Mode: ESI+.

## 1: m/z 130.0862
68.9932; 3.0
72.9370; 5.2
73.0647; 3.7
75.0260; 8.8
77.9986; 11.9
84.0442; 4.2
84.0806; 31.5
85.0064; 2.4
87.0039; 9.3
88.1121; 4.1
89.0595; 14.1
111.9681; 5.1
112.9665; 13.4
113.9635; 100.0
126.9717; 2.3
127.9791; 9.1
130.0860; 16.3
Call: C6H12NO2+; most likely C6H11NO2 as [M+H]+. No structure assigned. Some main peaks are unassigned, so the spectrum may be mixed. Observed at 11.4 min.

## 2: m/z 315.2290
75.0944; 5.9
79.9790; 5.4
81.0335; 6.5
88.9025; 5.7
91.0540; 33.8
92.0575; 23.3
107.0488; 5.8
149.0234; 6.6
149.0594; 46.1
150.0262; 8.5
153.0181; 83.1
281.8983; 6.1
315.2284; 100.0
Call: The ion is C19H32NaO2+. This ion alone may not settle the call. Observed at 11.5 min.

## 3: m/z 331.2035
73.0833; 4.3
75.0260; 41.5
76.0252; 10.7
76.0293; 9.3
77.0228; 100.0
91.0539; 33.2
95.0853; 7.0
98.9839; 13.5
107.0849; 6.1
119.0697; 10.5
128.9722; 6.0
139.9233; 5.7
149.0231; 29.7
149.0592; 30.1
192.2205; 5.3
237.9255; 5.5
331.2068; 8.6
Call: Tentative composition C19H32KO2+. This ion alone may not settle the call. Some main peaks are unassigned, so the spectrum may be mixed. Observed at 11.5 min.

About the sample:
Listed for the study as a whole: Aspergillaceae sp., Meruliaceae sp.
Instrument: Q Exactive Plus
Preparation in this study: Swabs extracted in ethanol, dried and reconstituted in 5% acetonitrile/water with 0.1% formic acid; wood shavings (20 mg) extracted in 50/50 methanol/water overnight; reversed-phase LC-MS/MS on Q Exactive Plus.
Material: unwetted wood shavings
Extract: 50/50 methanol/water
Study: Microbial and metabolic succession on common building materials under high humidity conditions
